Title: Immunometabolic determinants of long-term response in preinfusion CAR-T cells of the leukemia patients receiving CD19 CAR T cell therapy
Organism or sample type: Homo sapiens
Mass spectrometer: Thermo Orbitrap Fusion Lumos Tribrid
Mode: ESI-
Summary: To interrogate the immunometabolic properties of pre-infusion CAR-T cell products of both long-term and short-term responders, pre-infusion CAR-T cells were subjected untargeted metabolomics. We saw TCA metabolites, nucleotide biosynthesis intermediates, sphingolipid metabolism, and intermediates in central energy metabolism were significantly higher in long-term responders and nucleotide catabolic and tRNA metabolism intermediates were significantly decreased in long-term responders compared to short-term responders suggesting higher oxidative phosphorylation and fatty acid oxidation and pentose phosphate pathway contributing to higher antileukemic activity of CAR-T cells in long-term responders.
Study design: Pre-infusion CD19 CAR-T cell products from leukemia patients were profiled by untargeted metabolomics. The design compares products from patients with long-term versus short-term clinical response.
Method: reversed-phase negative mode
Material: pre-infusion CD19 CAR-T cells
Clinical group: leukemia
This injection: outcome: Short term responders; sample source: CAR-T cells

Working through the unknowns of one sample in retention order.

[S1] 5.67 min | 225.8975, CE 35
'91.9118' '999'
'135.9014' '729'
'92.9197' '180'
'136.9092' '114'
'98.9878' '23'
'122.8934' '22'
Likely inorganic or metal-containing ion. Estimated probability 0.80.

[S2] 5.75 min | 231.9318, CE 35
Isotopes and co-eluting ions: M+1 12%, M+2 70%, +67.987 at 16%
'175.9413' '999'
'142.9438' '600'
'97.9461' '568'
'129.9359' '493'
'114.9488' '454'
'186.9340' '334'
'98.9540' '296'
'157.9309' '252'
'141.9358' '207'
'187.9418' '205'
Likely inorganic or metal-containing ion. Estimated probability 0.80.

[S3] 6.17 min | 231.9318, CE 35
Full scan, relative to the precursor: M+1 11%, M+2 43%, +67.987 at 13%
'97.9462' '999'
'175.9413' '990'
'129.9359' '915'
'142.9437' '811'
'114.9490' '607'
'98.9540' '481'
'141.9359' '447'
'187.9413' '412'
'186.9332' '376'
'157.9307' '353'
Likely inorganic or metal-containing ion. Estimated probability 0.80.

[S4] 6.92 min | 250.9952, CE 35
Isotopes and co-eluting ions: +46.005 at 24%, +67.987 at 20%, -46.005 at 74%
'116.9953' '999' C5F3- (loss of C2H2F4O2)
'182.9869' '802' C6F5O- (loss of CH2F2O)
'210.9814' '650'
'230.9879' '649' C7HF6O2- (loss of HF)
'250.9943' '601' C7H2F7O2- precursor
'210.9985' '231'
'154.9922' '227'
'190.9922' '213' C5HF6O- (loss of C2HFO)
'166.9921' '194' C6F5- (loss of CH2F2O2)
'171.0055' '183'
Ion formula probably C7H2F7O2-. Estimated probability 0.70.

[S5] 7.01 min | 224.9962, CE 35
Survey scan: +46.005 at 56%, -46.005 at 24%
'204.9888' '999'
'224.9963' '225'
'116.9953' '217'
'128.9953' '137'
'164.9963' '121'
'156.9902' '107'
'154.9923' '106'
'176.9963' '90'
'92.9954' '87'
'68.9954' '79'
Ion formula probably C6H2F7O-. The selected precursor is its M+2 isotope peak. Estimated probability 0.60.

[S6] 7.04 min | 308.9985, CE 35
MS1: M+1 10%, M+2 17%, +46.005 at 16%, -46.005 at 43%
'204.9888' '999'
'224.9951' '332' C6H3F5NaO2- (loss of CH2F2O2)
'90.9856' '177'
'154.9922' '64'
'80.9649' '57'
'308.9976' '54' C7H5F7NaO4- precursor
'245.0017' '50' C6H4F6NaO2- (loss of CHFO2)
'178.9654' '48'
'268.9846' '41'
'288.9914' '34'
Ion formula probably C7H5F7NaO4-. This ion alone may not settle the call. Estimated probability 0.71.

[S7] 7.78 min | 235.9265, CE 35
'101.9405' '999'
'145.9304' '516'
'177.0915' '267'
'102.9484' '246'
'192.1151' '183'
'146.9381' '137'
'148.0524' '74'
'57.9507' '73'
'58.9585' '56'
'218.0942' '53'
Likely inorganic or metal-containing ion. Estimated probability 0.80.

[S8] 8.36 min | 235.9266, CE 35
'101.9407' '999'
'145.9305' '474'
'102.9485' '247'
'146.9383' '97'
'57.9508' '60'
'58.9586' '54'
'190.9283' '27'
Likely inorganic or metal-containing ion. Estimated probability 0.80.

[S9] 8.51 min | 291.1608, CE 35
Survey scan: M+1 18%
'291.1593' '999' C17H23O4- precursor
'263.1644' '995' C16H23O3- (loss of CO)
'79.9570' '595'
'235.1698' '158' C15H23O2- (loss of C2O2)
'219.1746' '146' C15H23O- (loss of C2O3)
'162.1045' '89'
'205.1591' '86' C14H21O- (loss of C3H2O3)
'160.0888' '78'
'204.9887' '71'
'245.1541' '70' C16H21O2- (loss of CH2O2)
Composition C17H23O4-; not identified further. This scan alone may not settle the call. Estimated probability 0.97.

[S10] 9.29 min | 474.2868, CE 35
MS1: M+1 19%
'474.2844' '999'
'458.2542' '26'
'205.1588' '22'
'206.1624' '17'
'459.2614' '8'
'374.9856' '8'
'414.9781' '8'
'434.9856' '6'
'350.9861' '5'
Ranked ion formulas (unconfirmed): C19H44N3O8S- 0.27.

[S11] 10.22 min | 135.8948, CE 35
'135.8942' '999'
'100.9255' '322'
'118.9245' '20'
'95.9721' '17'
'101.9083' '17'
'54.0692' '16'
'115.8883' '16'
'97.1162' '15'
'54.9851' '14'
Likely inorganic or metal-containing ion. Estimated probability 0.65.

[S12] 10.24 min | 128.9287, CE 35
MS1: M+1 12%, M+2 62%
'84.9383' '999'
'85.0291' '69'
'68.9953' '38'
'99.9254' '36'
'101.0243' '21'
Likely inorganic or metal-containing ion. Estimated probability 0.80.

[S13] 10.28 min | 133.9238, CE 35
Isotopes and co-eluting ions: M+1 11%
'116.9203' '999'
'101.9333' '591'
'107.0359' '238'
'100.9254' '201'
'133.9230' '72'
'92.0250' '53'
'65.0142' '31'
Likely inorganic or metal-containing ion. Estimated probability 0.80.

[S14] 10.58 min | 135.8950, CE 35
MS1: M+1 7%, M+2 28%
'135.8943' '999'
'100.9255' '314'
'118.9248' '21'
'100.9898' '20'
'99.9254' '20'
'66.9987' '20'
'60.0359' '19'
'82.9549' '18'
Likely inorganic or metal-containing ion. Estimated probability 0.65.

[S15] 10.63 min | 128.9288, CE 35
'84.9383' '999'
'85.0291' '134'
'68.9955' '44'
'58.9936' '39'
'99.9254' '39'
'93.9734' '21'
Likely inorganic or metal-containing ion. Estimated probability 0.80.

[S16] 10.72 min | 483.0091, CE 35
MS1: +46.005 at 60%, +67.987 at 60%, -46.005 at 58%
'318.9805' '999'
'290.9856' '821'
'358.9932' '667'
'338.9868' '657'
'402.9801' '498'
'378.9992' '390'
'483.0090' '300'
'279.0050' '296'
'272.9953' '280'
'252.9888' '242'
No confident match or formula.

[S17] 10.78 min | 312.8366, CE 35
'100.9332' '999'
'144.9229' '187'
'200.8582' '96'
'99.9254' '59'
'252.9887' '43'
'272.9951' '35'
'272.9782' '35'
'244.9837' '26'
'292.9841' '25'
Likely inorganic or metal-containing ion. Estimated probability 0.80.

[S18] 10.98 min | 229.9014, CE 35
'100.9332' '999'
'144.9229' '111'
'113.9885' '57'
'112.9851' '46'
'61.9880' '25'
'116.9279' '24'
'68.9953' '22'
Likely inorganic or metal-containing ion. Estimated probability 0.80.

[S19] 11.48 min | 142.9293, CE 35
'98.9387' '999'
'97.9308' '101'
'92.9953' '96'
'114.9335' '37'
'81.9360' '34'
Likely inorganic or metal-containing ion. Estimated probability 0.80.

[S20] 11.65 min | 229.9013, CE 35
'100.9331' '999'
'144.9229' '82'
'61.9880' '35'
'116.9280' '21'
Likely inorganic or metal-containing ion. Estimated probability 0.80.

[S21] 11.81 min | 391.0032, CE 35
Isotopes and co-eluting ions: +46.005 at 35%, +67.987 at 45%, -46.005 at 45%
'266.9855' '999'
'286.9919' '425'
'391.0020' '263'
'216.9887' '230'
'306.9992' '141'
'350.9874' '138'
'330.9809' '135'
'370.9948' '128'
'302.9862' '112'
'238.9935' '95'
Losses from the precursor: HF to 370.9948, C2H4O2 to 330.9809.

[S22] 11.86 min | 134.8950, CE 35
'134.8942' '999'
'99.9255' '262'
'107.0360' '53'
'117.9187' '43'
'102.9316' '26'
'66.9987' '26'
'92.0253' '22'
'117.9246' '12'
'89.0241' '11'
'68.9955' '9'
Likely inorganic or metal-containing ion. Estimated probability 0.80.

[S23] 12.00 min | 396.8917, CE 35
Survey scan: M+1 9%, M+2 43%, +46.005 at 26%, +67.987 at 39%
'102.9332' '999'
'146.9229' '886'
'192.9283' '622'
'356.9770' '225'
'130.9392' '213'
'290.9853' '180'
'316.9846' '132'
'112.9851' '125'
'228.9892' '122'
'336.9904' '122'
Likely inorganic or metal-containing ion. Estimated probability 0.80.

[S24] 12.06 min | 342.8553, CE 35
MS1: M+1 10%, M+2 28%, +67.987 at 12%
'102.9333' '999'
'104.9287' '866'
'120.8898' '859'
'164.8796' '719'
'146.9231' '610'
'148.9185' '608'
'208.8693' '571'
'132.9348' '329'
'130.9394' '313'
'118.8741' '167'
Likely inorganic or metal-containing ion. Estimated probability 0.80.

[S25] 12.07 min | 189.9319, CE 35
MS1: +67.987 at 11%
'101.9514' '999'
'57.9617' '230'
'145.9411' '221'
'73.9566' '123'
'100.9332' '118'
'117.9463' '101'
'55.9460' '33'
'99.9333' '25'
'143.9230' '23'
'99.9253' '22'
Likely inorganic or metal-containing ion. Estimated probability 0.80.

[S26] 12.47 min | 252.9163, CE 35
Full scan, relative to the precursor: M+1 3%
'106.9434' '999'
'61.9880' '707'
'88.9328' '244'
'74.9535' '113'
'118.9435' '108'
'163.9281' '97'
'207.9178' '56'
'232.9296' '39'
Likely inorganic or metal-containing ion. Estimated probability 0.80.

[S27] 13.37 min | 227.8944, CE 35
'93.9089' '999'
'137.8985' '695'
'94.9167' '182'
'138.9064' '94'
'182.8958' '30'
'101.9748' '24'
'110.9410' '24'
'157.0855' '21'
Likely inorganic or metal-containing ion. Estimated probability 0.80.

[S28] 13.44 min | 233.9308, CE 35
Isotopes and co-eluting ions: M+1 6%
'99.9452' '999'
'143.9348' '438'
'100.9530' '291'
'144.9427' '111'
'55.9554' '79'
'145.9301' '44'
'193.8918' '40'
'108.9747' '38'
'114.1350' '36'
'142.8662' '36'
Likely inorganic or metal-containing ion. Estimated probability 0.80.

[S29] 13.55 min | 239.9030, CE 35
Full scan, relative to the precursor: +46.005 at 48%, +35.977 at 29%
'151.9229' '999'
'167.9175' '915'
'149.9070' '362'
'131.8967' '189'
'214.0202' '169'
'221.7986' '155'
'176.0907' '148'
Likely inorganic or metal-containing ion. Estimated probability 0.80.

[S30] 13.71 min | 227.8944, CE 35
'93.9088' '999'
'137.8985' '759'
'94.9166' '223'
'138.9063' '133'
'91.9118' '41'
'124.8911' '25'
Likely inorganic or metal-containing ion. Estimated probability 0.80.

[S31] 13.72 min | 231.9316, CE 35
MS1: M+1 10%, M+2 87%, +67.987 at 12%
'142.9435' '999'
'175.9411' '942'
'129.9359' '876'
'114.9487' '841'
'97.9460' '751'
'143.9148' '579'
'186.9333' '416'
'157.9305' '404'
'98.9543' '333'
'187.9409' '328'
Likely inorganic or metal-containing ion. Estimated probability 0.80.

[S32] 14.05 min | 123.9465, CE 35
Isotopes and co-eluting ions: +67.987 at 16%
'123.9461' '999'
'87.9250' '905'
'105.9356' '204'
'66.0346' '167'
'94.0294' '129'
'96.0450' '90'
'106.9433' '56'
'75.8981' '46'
Likely inorganic or metal-containing ion. Estimated probability 0.80.

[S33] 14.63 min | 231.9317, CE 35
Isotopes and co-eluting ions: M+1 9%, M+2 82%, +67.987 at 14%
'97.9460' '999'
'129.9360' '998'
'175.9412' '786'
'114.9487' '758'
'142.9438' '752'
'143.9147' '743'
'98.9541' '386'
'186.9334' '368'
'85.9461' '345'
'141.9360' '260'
Likely inorganic or metal-containing ion. Estimated probability 0.80.

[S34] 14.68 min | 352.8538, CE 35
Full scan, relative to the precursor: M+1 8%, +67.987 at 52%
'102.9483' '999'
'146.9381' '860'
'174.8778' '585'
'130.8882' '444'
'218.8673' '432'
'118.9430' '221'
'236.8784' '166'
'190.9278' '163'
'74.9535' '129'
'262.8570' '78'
Likely inorganic or metal-containing ion. Estimated probability 0.80.

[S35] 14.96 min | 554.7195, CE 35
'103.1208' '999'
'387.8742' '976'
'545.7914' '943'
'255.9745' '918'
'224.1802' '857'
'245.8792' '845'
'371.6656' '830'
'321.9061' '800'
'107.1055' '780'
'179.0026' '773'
Likely inorganic or metal-containing ion. Estimated probability 0.65.

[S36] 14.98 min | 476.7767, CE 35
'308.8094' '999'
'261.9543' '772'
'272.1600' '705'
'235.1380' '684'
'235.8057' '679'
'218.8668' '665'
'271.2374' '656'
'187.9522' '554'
Likely inorganic or metal-containing ion. Estimated probability 0.65.
